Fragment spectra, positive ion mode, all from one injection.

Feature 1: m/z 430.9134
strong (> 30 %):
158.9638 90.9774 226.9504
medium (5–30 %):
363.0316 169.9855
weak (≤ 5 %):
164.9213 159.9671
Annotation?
Reads as salt cluster ion (C6H6O12Na7+). Retention 0.6 min.

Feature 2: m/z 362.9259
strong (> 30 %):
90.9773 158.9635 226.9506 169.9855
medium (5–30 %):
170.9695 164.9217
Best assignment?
Reads as inorganic or metal-containing ion. Retention 0.6 min.

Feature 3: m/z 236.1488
strong (> 30 %):
236.1483 [C10H22NO5+ (precursor)]
medium (5–30 %):
144.1015 [C7H14NO2+ (C3H8O3 lost)] 100.1126 [C6H14N+]
weak (≤ 5 %):
170.9690 169.9850 129.0550 [C6H9O3+] 85.0291 [C4H5O2+] 145.1050 75.0456 159.0665 103.0388 [C4H7O3+] 87.0448 [C4H7O2+] 101.1160
What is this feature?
Tentative composition C10H22NO5+. Retention 0.7 min.
Structure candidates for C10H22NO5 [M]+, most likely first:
  C[N+](C)(C)CC(O)CC(=O)OCC(O)CO (in silico) (0.10)
  other (0.90)

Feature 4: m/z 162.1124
strong (> 30 %):
160.0968 114.0916 [C6H12NO+ (CH4O2 lost)] 102.0920 [C5H12NO+ (C2H4O2 lost)] 162.1118 [C7H16NO3+ (precursor)]
medium (5–30 %):
85.0287 [C4H5O2+ (C3H11NO lost)] 103.0397 [C4H7O3+ (C3H9N lost)] 115.0951 88.0764 [C4H10NO+ (C3H6O2 lost)]
Best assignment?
Ion formula C7H16NO3+; adduct and structure open. Retention 0.7 min.

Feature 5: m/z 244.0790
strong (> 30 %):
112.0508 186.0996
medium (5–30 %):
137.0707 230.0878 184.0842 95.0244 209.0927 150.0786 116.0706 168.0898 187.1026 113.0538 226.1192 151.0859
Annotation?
Tentative composition C8H15NNaO6+. Possibly formed in the source. Much of the strong signal is not assigned to this ion. Retention 0.7 min.

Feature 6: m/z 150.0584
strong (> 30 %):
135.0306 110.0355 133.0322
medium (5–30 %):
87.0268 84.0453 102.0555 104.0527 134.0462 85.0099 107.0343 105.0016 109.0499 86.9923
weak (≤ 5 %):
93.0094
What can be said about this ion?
Ion formula C5H12NO2S+; adduct and structure open. Much of the strong signal is not assigned to this ion. Retention 0.9 min.

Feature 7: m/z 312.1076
strong (> 30 %):
123.0444 [C7H7O2+] 266.1019 [C13H16NO5+ (CH2O2 lost)] 230.0807 [C13H12NO3+ (CH6O4 lost)] 165.0543 [C9H9O3+] 147.0438 [C9H7O2+] 160.0747 [C10H10NO+] 135.0678 [C8H9NO+•] 119.0495 [C8H7O+] 178.0866 [C10H12NO2+] 148.0760 [C9H10NO+]
medium (5–30 %):
248.0918 [C13H14NO4+ (CH2O2 + H2O lost)] 136.0743 206.0815 [C11H12NO3+] 107.0497 [C7H7O+]
What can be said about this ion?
Likely O=C(O)CCC(NC(Cc1ccc(O)cc1)C(=O)O)C(=O)O or a close isomer (C14H17NO7, [M+H]+). Retention 1.1 min.
Structure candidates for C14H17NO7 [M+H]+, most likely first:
  O=C(O)CCC(NC(Cc1ccc(O)cc1)C(=O)O)C(=O)O (0.27)
  other (0.73)

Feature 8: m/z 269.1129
strong (> 30 %):
152.0566 110.0719 136.0750 [C8H10NO+]
medium (5–30 %):
165.0542 [C9H9O3+] 135.0291 [C4H7O5+] 153.0611 123.0442 [C7H7O2+] 119.0481 137.0469 83.0610 [C4H7N2+] 182.0829 153.0393
weak (≤ 5 %):
156.0746
Which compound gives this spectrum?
Ion formula C12H17N2O5+; adduct and structure open. Likely class: Carboxylic acids and derivatives. This scan alone may not settle the call. Retention 1.2 min.

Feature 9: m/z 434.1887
strong (> 30 %):
434.1878 [C17H32N5O4S2+ (precursor)] 169.0969 [C8H13N2O2+] 201.0682
medium (5–30 %):
323.1578 [C12H27N4O2S2+] 127.0867 [C6H11N2O+] 392.1803 416.1769 159.0581 [C6H11N2OS+] 183.1133 [C9H15N2O2+] 257.1977 [C12H25N4O2+] 374.1642 289.1702 240.1695 306.1291
What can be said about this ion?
Ion C17H32N5O4S2+, likely [M+H]+ of C17H31N5O4S2; structure open. Retention 1.3 min.

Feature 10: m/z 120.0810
strong (> 30 %):
103.0546 [C8H7+ (NH3 lost)] 91.0550 [C7H7+ (CH3N lost)]
medium (5–30 %):
77.0400 104.0588 120.0800 [C8H10N+ (precursor)] 95.0494 102.0483 92.0585 105.0483 118.0655
What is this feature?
Ion formula C8H10N+; adduct and structure open. This scan alone may not settle the call. Retention 1.5 min.

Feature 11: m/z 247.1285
strong (> 30 %):
86.0972 [C5H12N+] 141.1022 [C7H13N2O+] 110.0249 113.1078 [C6H13N2+] 166.0846 156.1012 [C8H14NO2+ (C2H5NO3 lost)] 88.0396 [C3H6NO2+]
medium (5–30 %):
85.0402 [C3H5N2O+] 132.1020 [C6H14NO2+] 201.1217 98.0237 [C4H4NO2+] 96.0828 184.0952 212.0923 [C10H14NO4+ (H2O + NH3 lost)]
Annotation?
Tentatively aspartylleucine, CC(C)CC(NC(=O)C(N)CC(=O)O)C(=O)O or a related isomer (C10H18N2O5, [M+H]+). Likely class: Carboxylic acids and derivatives. Retention 1.7 min.
Structure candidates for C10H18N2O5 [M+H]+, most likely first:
  aspartylleucine, CC(C)CC(NC(=O)C(N)CC(=O)O)C(=O)O (0.63)
  Asp-Ile, CCC(C)C(NC(=O)C(N)CC(=O)O)C(=O)O (0.08)
  other (0.29)

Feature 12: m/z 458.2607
strong (> 30 %):
187.1070 [C8H15N2O3+]
medium (5–30 %):
86.0976 274.1398 [C11H20N3O5+] 185.1257 157.1330 [C8H17N2O+] 157.0964 [C7H13N2O2+] 215.1381 188.1103 197.1268 217.0831 231.0964
weak (≤ 5 %):
167.0796 155.1188 [C8H15N2O+] 199.1805 [C11H23N2O+]
Which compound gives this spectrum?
Tentatively CC(C)CC(NC(=O)C(C)NC(=O)C1CCCN1C(=O)C(N)CO)C(=O)NC(C)C(=O)O or a related isomer (C20H35N5O7, [M+H]+). Retention 3.2 min.

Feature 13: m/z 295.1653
strong (> 30 %):
136.0759 [C8H10NO+] 120.0807 [C8H10N+]
medium (5–30 %):
119.0501 [C8H7O+] 91.0548 [C7H7+] 137.0799 110.0712 103.0549 [C8H7+] 188.0706 86.0971 [C5H12N+] 166.0877 186.0902 189.0747 84.0812 [C5H10N+] 121.0838
What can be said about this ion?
Likely H-Tyr-Leu-OH, CC(C)CC(NC(=O)C(N)Cc1ccc(O)cc1)C(=O)O or a close isomer (C15H22N2O4, [M+H]+). Retention 3.4 min.
Structure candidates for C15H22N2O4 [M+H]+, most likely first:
  H-Tyr-Ile-OH, CCC(C)C(NC(=O)C(N)Cc1ccc(O)cc1)C(=O)O (0.14)
  H-Tyr-Leu-OH, CC(C)CC(NC(=O)C(N)Cc1ccc(O)cc1)C(=O)O (0.13)
  other (0.73)

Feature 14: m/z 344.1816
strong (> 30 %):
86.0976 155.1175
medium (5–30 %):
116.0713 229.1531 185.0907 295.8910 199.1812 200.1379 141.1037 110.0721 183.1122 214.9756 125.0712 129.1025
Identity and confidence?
Ion formula C15H26N3O6+; adduct and structure open. This scan alone may not settle the call. Retention 3.4 min.

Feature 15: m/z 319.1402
strong (> 30 %):
188.0708 [C11H10NO2+] 130.0653 [C9H8N+] 146.0597 [C9H8NO+]
medium (5–30 %):
120.0801 [C8H10N+] 159.0907 [C10H11N2+] 110.0714 [C5H8N3+] 169.0778 86.0977 239.0806 [C14H11N2O2+ (CH8N2O2 lost)] 171.0928 225.0655 [C13H9N2O2+ (C2H10N2O2 lost)] 156.0766 [C6H10N3O2+] 243.0759 [C13H11N2O3+ (C2H8N2O lost)] 285.0881
What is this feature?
Likely Asn-Trp, NC(=O)CC(N)C(=O)NC(Cc1c[nH]c2ccccc12)C(=O)O or a close isomer (C15H18N4O4, [M+H]+). Retention 3.5 min.
Structure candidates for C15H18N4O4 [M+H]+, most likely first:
  Asn-Trp, NC(=O)CC(N)C(=O)NC(Cc1c[nH]c2ccccc12)C(=O)O (0.73)
  other (0.27)

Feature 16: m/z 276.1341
strong (> 30 %):
188.0700 [C11H10NO2+ (C3H8N2O lost)] 146.0596 [C9H8NO+]
medium (5–30 %):
159.0926 [C10H11N2+] 144.0799 [C10H10N+] 110.0711 [C5H8N3+] 189.0732 130.0650 [C9H8N+] 132.0793 170.0602 [C11H8NO+] 118.0663 205.0977 [C11H13N2O2+ (C3H5NO lost)]
weak (≤ 5 %):
120.0808 [C8H10N+]
Identity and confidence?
Likely Alanyl-tryptophan, CC(N)C(=O)NC(Cc1c[nH]c2ccccc12)C(=O)O or a close isomer (C14H17N3O3, [M+H]+). Retention 3.5 min.
Structure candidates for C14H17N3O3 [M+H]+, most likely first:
  Alanyl-tryptophan, CC(N)C(=O)NC(Cc1c[nH]c2ccccc12)C(=O)O (0.71)
  other (0.29)

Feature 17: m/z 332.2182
strong (> 30 %):
187.1436 [C9H19N2O2+] 86.0974 [C5H12N+]
medium (5–30 %):
142.1225 [C8H16NO+] 101.0717 [C4H9N2O+] 188.0698 110.0705 [C5H8N3+] 143.1192 116.0705 [C5H10NO2+] 130.0645 [C9H8N+] 120.0809 [C8H10N+] 188.1465 84.0447 [C4H6NO+] 132.0805 [C9H10N+] 315.1424
Which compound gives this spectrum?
Ion C15H30N3O5+, likely [M+H]+ of C15H29N3O5; structure open. Retention 3.5 min.
Structure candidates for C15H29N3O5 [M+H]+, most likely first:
  Thr-Ile-Val, CCC(C)C(NC(=O)C(N)C(C)O)C(=O)NC(C(=O)O)C(C)C (0.10)
  Thr-Leu-Val, CC(C)CC(NC(=O)C(N)C(C)O)C(=O)NC(C(=O)O)C(C)C (0.05)
  other (0.85)

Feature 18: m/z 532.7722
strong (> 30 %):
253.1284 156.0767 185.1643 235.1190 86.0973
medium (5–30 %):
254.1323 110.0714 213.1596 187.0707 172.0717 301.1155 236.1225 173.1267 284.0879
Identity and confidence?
Fragments with one fitting formula: 172.0717 C6H10N3O3+, 156.0767 C6H10N3O2+, 110.0714 C5H8N3+. Retention 3.5 min.

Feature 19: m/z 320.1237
strong (> 30 %):
188.0708 [C11H10NO2+] 146.0595 [C9H8NO+]
medium (5–30 %):
130.0663 159.0930 170.0604 [C11H8NO+] 189.0740 158.0833 [C10H10N2+•] 132.0804 [C9H10N+] 144.0803 [C10H10N+] 169.0764 [C11H9N2+] 143.0446 [C5H7N2O3+] 86.0972 [C5H12N+] 205.0962 [C11H13N2O2+] 173.1280
Which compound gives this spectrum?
Tentatively aspartyltryptophan, NC(CC(=O)O)C(=O)NC(Cc1c[nH]c2ccccc12)C(=O)O or a related isomer (C15H17N3O5, [M+H]+). Likely class: Carboxylic acids and derivatives. Retention 3.6 min.
Structure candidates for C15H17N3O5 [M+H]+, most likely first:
  aspartyltryptophan, NC(CC(=O)O)C(=O)NC(Cc1c[nH]c2ccccc12)C(=O)O (0.60)
  NC(CC(=O)NC(Cc1c[nH]c2ccccc12)C(=O)O)C(=O)O (0.04)
  other (0.36)

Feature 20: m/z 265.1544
strong (> 30 %):
120.0812 [C8H10N+]
medium (5–30 %):
103.0551 [C8H7+] 116.0705 [C5H10NO2+] 121.0841 166.0882
weak (≤ 5 %):
110.0711
Which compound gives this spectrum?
Likely Phenylalanylvaline, CC(C)C(NC(=O)C(N)Cc1ccccc1)C(=O)O or a close isomer (C14H20N2O3, [M+H]+). This scan alone may not settle the call. Retention 3.6 min.
Structure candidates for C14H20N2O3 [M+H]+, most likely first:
  Phenylalanylvaline, CC(C)C(NC(=O)C(N)Cc1ccccc1)C(=O)O (0.74)
  other (0.26)

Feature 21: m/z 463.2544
strong (> 30 %):
243.1340 [C11H19N2O4+] 203.1022 [C8H15N2O4+] 183.1125 [C9H15N2O2+] 197.1281 [C10H17N2O2+] 231.0970 [C9H15N2O5+] 173.1283 [C8H17N2O2+] 86.0972 [C5H12N+] 132.1022 [C6H14NO2+]
medium (5–30 %):
215.1385 [C10H19N2O3+] 213.0863 [C9H13N2O4+] 102.0552 [C4H8NO2+] 201.1230 [C9H17N2O3+] 312.1552 [C14H22N3O5+] 128.1077 [C7H14NO+]
Identity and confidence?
Ion C23H35N4O6+, likely [M+H]+ of C23H34N4O6; structure open. This scan alone may not settle the call. Retention 3.6 min.

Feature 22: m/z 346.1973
strong (> 30 %):
201.1230 [C9H17N2O3+] 86.0974 [C5H12N+] 156.1020 [C8H14NO2+]
medium (5–30 %):
183.1134 [C9H15N2O2+] 141.1025 [C7H13N2O+] 187.1078 [C8H15N2O3+] 202.1285 116.0703 [C5H10NO2+] 142.0859 [C7H12NO2+] 120.0810 [C8H10N+] 88.0413 87.1003 98.0241 [C4H4NO2+]
weak (≤ 5 %):
129.1011
Identity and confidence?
Tentatively Asp-Leu-Val, CC(C)CC(NC(=O)C(N)CC(=O)O)C(=O)NC(C(=O)O)C(C)C or a related isomer (C15H27N3O6, [M+H]+). Retention 3.6 min.
Structure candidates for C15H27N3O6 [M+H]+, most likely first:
  Asp-Leu-Val, CC(C)CC(NC(=O)C(N)CC(=O)O)C(=O)NC(C(=O)O)C(C)C (0.08)
  Asp-Ile-Val, CCC(C)C(NC(=O)C(N)CC(=O)O)C(=O)NC(C(=O)O)C(C)C (0.07)
  other (0.85)

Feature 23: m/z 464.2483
strong (> 30 %):
120.0805 [C8H10N+] 86.0975 233.1655 [C14H21N2O+] 155.0841 201.1231 [C9H17N2O3+] 136.0755 [C8H10NO+] 297.1930 229.1190
medium (5–30 %):
212.1028 [C9H14N3O3+] 217.0837 [C11H14NaO3+] 157.1337 [C8H17N2O+] 110.0707 [C5H8N3+] 187.0714 [C7H11N2O4+] 145.0608 [C5H9N2O3+]
What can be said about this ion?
Tentative composition C20H35N5NaO6+. Another ion of the same compound would help confirm this. Retention 3.7 min.

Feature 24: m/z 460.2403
strong (> 30 %):
201.1228 [C9H17N2O3+] 86.0971 [C5H12N+]
medium (5–30 %):
186.1243 [C8H16N3O2+] 187.1413 200.1387 [C9H18N3O2+] 120.0810 [C8H10N+] 157.1337 [C8H17N2O+] 141.1024 [C7H13N2O+] 202.1218 [C13H16NO+] 155.1168 129.1017 [C6H13N2O+] 102.0562 229.1165 [C8H15N5O3+•] 173.1302
Identity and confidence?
Tentative composition C19H34N5O8+. The call may need more than this one scan. Retention 3.7 min.

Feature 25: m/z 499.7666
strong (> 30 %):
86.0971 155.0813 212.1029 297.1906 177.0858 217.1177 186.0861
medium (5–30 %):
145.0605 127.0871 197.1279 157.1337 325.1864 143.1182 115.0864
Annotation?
Fragments with one fitting formula: 157.1337 C8H17N2O+, 155.0813 C7H11N2O2+, 145.0605 C5H9N2O3+, 143.1182 C7H15N2O+, 127.0871 C6H11N2O+, 115.0864 C5H11N2O+. Retention 3.7 min.

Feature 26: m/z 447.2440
strong (> 30 %):
187.1438 [C9H19N2O2+] 173.1279 [C8H17N2O2+] 86.0973 [C5H12N+] 215.1389 [C10H19N2O3+] 143.1178 [C7H15N2O+] 159.1136 [C7H15N2O2+] 197.1284 [C10H17N2O2+] 201.1227 [C9H17N2O3+]
medium (5–30 %):
101.0715 [C4H9N2O+] 187.1079 [C8H15N2O3+] 229.1154 129.1025 [C6H13N2O+] 188.1469 185.1641 [C10H21N2O+]
Which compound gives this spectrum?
Tentative composition C19H35N4O8+. Retention 3.8 min.

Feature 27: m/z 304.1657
strong (> 30 %):
188.0705 [C11H10NO2+] 146.0600 [C9H8NO+]
medium (5–30 %):
159.0919 [C10H11N2+] 189.0737 205.0964 [C11H13N2O2+ (C5H9NO lost)] 132.0810 [C9H10N+] 144.0809 [C10H10N+] 170.0612
weak (≤ 5 %):
130.0668 118.0658 [C8H8N+]
What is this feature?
Tentatively Val-trp, CC(C)C(N)C(=O)NC(Cc1c[nH]c2ccccc12)C(=O)O or a related isomer (C16H21N3O3, [M+H]+). Likely class: Carboxylic acids and derivatives. Retention 3.8 min.
Structure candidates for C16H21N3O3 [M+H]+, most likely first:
  Val-trp, CC(C)C(N)C(=O)NC(Cc1c[nH]c2ccccc12)C(=O)O (0.63)
  2-(2-aminopentanoylamino)-3-(1H-indol-3-yl)propanoic acid, CCCC(N)C(=O)NC(Cc1c[nH]c2ccccc12)C(=O)O (0.07)
  tryptophylvaline, CC(C)C(NC(=O)C(N)Cc1c[nH]c2ccccc12)C(=O)O (0.04)
  other (0.26)

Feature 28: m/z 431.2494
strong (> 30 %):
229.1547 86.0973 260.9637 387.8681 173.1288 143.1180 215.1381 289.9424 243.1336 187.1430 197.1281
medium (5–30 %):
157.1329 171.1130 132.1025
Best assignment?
Fragments with one fitting formula: 173.1288 C8H17N2O2+, 171.1130 C8H15N2O2+, 143.1180 C7H15N2O+. Retention 3.8 min.

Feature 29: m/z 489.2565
strong (> 30 %):
215.1378 183.1128 [C9H15N2O2+] 201.1233 [C9H17N2O3+] 86.0976 229.1174 [C10H17N2O4+] 197.1283 [C10H17N2O2+] 243.1329 187.1427
medium (5–30 %):
173.1277 [C8H17N2O2+] 102.0548 [C4H8NO2+] 216.1402 84.0473 143.1191 171.1127 [C8H15N2O2+]
Which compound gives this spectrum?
Ion C21H37N4O9+, likely [M+H]+ of C21H36N4O9; structure open. This scan alone may not settle the call. Retention 3.8 min.

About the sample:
Source: Kyphosus hawaiiensis
Instrument: maXis
Preparation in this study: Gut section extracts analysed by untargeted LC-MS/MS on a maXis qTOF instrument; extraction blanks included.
Material: gut (foregut or midgut)
Setting: farmed
Treatment: mixed Sargassum and Gracilaria diet
Project: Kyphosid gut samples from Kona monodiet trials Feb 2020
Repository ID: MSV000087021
